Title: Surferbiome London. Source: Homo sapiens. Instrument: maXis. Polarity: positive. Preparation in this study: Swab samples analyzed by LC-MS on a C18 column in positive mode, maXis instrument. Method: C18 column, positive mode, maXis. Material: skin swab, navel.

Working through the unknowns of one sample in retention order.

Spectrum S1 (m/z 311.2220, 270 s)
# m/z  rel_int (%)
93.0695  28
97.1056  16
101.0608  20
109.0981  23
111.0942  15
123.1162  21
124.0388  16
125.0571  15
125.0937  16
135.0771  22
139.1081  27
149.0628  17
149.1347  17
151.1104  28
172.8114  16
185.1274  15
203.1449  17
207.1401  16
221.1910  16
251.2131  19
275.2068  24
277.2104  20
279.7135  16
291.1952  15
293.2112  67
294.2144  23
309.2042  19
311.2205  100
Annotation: Ion C18H31O4+, likely [M+H]+ of C18H30O4; structure open. Some main peaks are unassigned, so the spectrum may be mixed.

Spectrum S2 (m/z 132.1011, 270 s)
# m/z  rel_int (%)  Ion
75.0284  14
86.0952  31  C5H12N+ (loss of CH2O2)
89.1201  4
132.1006  100  C6H14NO2+ precursor
Annotation: Ion C6H14NO2+, likely [M+H]+ of C6H13NO2; structure open. Class: Carboxylic acids and derivatives. A better scan would help confirm this.
Possible structures for C6H13NO2 [M+H]+ (probability): 2-(propylamino)propanoic acid, CCCNC(C)C(=O)O, p=0.09 | Leucine, CC(C)CC(N)C(=O)O, p=0.08 | none of these, p=0.83

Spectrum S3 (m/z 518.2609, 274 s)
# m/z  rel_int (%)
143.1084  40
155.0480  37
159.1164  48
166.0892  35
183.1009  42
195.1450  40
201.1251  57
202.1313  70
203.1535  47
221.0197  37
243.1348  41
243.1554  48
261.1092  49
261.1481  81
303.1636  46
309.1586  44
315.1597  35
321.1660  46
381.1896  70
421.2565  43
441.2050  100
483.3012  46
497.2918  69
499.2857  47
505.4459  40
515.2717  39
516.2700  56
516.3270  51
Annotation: Ion formula probably C24H40NO11+. Another ion of the same compound would help confirm this.
